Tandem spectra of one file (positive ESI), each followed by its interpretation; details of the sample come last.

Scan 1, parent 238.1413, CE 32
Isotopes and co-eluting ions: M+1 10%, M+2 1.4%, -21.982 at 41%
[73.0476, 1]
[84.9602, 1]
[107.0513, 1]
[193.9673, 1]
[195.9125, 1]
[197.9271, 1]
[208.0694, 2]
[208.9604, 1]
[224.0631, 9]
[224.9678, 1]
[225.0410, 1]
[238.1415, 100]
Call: Ion formula C11H21NNaO3+; adduct and structure open. Another ion of the same compound would help confirm this. Retention time: 589 s.

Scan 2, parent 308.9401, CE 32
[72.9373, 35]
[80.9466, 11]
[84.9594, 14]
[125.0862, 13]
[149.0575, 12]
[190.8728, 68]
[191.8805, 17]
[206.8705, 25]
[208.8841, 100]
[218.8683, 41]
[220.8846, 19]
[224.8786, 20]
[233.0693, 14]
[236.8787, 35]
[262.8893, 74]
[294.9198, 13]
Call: Likely inorganic or metal-containing ion. The spectrum may be mixed. Retention time: 589 s.

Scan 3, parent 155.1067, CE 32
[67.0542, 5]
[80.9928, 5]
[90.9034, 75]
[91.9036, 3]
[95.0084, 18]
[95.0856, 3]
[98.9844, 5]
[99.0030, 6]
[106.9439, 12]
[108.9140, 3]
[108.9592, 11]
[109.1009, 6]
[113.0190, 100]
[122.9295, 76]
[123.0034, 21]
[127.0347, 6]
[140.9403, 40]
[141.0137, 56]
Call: Ion formula C9H15O2+; adduct and structure open. May be an in-source fragment. Much of the strong signal is not assigned to this ion. The spectrum may be mixed. Retention time: 590 s.

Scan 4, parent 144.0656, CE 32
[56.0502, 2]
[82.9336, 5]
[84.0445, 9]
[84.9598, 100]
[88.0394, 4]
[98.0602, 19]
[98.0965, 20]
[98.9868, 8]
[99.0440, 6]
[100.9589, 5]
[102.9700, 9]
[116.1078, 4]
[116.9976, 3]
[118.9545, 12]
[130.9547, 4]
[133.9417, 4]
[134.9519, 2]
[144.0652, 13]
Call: Tentative composition C6H10NO3+. This spectrum alone may not be enough to confirm it. Much of the strong signal is not assigned to this ion. The spectrum may be mixed. Retention time: 590 s.

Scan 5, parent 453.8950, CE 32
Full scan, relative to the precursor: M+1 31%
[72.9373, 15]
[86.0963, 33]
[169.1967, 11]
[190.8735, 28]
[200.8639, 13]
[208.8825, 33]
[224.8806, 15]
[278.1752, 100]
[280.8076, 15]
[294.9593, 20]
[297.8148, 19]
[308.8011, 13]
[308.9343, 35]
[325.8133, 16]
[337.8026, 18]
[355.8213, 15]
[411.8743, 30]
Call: Likely inorganic or metal-containing ion. Retention time: 591 s.

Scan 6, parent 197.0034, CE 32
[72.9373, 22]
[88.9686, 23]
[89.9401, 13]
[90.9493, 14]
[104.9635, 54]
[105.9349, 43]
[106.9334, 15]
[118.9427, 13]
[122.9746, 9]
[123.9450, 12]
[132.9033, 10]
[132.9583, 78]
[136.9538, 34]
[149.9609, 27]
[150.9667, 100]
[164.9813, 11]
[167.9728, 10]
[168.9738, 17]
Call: Likely inorganic or metal-containing ion. The spectrum may be mixed. Retention time: 591 s.

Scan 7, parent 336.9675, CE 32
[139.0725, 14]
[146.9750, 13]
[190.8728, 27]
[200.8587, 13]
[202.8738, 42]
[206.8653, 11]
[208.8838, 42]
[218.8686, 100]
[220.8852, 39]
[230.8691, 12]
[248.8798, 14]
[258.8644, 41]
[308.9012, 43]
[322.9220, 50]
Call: Likely inorganic or metal-containing ion. The spectrum may be mixed. Retention time: 593 s.

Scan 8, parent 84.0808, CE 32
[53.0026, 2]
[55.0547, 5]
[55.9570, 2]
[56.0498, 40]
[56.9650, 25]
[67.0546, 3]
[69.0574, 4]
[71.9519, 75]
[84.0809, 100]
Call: Fragment formulas: 56.0498 C3H6N+, 55.0547 C4H7+. Ion formula C5H10N+; adduct and structure open. The spectrum may be mixed. Retention time: 593 s.

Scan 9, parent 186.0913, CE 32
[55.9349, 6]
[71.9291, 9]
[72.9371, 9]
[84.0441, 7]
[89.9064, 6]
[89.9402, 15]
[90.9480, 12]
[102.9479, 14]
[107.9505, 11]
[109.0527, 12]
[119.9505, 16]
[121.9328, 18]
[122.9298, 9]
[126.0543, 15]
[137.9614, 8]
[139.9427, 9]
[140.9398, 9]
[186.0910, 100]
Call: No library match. No formula scored well. The spectrum may be mixed. Retention time: 593 s.

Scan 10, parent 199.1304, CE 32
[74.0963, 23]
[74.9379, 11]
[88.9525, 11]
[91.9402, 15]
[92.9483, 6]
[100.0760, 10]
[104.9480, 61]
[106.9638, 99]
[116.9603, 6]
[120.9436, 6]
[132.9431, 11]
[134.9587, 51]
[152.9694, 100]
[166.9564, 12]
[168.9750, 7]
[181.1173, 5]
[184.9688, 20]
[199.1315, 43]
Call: Likely inorganic or metal-containing ion. The spectrum may be mixed. Retention time: 593 s.

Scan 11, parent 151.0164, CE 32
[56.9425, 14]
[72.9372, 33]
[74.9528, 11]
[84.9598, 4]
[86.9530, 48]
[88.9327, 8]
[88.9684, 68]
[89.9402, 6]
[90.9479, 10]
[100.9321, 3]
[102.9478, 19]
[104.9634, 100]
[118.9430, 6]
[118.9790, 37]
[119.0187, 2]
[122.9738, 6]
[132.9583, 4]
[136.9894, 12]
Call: Likely inorganic or metal-containing ion. The spectrum may be mixed. Retention time: 594 s.

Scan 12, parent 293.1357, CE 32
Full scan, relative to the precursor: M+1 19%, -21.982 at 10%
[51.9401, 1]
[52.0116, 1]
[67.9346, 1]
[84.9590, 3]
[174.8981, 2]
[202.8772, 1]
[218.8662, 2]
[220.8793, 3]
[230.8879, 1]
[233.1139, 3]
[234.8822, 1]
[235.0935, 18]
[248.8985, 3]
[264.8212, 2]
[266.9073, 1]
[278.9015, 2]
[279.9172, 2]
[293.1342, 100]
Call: Likely inorganic or metal-containing ion. This scan alone may not settle the call. Retention time: 594 s.

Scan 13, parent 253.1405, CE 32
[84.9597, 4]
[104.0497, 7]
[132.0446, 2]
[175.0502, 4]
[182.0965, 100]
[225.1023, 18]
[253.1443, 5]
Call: Likely inorganic or metal-containing ion. This scan alone may not settle the call. The spectrum may be mixed. Retention time: 596 s.

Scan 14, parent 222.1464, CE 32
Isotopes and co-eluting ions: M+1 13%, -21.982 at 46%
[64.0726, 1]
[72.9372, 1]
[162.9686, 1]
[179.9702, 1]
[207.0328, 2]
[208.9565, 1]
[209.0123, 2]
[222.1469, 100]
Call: Likely siloxane background ion. Retention time: 596 s.

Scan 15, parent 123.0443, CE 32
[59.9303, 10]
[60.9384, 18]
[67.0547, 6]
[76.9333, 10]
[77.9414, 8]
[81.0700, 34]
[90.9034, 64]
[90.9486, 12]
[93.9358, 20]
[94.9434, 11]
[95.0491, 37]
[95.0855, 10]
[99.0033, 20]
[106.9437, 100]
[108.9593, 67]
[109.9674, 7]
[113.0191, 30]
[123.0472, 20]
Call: Tentative composition C7H7O2+. May be an in-source fragment. The spectrum may be mixed. Retention time: 597 s.

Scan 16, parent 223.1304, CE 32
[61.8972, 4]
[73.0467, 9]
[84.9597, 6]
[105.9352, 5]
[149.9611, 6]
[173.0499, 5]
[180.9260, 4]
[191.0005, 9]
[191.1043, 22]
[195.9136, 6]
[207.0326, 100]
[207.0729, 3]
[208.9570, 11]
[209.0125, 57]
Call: Likely siloxane background ion. The spectrum may be mixed. Retention time: 598 s.

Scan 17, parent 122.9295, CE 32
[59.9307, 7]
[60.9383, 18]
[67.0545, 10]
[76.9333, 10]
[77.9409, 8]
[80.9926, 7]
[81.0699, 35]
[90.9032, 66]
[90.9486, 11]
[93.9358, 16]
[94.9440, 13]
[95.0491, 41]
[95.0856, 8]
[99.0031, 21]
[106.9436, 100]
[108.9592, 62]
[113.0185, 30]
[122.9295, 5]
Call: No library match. No formula scored well. Losses from the precursor: CH4O to 90.9032. The spectrum may be mixed. Retention time: 598 s.

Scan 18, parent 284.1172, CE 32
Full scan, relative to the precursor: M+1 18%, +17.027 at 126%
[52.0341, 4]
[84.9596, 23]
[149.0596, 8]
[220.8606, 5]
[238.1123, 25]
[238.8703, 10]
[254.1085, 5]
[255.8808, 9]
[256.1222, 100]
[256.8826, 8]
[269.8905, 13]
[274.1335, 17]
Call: Reads as calcium adduct ion (CaC12H22NO4+). Retention time: 599 s.

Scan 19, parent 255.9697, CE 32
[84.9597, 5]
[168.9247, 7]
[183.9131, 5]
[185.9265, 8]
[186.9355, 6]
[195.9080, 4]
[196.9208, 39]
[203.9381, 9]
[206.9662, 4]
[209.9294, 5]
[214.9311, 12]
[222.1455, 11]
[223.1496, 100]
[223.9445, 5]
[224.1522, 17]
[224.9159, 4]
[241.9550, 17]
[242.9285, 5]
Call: Likely inorganic or metal-containing ion. Retention time: 599 s.

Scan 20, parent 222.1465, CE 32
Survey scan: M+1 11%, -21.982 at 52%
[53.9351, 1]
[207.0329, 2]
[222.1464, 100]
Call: Likely siloxane background ion. This scan alone may not settle the call. Retention time: 600 s.

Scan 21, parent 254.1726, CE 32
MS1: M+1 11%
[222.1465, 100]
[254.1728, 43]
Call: Tentative composition C12H25NNaO3+. This scan alone may not settle the call. Retention time: 600 s.

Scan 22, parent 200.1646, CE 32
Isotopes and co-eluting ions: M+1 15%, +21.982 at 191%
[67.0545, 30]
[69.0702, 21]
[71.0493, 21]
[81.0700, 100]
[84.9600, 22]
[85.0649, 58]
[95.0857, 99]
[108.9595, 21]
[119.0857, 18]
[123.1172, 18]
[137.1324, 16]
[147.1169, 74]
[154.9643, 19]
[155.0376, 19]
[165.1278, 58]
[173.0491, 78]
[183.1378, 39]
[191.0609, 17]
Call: Ion formula C11H22NO2+; adduct and structure open. This scan alone may not settle the call. Retention time: 600 s.

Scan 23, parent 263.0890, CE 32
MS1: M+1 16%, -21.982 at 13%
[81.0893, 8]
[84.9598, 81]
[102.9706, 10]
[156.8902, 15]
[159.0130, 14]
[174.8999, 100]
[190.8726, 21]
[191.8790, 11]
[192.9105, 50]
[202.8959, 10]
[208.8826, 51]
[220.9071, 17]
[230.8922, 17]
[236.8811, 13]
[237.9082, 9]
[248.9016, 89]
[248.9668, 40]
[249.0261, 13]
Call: Likely inorganic or metal-containing ion. Retention time: 600 s.

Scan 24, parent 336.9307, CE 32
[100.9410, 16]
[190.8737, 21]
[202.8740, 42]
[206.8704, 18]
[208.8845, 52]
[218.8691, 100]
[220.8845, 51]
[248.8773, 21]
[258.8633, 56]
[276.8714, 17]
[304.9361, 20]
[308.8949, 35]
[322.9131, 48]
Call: Likely inorganic or metal-containing ion. The spectrum may be mixed. Retention time: 600 s.

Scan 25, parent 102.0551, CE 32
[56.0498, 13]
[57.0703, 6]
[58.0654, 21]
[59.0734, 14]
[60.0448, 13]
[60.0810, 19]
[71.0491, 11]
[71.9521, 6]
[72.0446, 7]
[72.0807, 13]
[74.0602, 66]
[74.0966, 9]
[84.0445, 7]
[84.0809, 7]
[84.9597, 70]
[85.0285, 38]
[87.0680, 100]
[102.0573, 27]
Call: Fragment formulas: 85.0285 C4H5O2+, 74.0602 C3H8NO+, 58.0654 C3H8N+, 56.0498 C3H6N+. Ion C4H8NO2+, likely [M+H]+ of C4H7NO2; structure open. The spectrum may be mixed. Retention time: 601 s.

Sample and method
Source: Homo sapiens
Acquired on: Thermo Q Exactive HF-X Orbitrap
Run type: standard
Material: NIST SRM 1950 blood plasma
Sample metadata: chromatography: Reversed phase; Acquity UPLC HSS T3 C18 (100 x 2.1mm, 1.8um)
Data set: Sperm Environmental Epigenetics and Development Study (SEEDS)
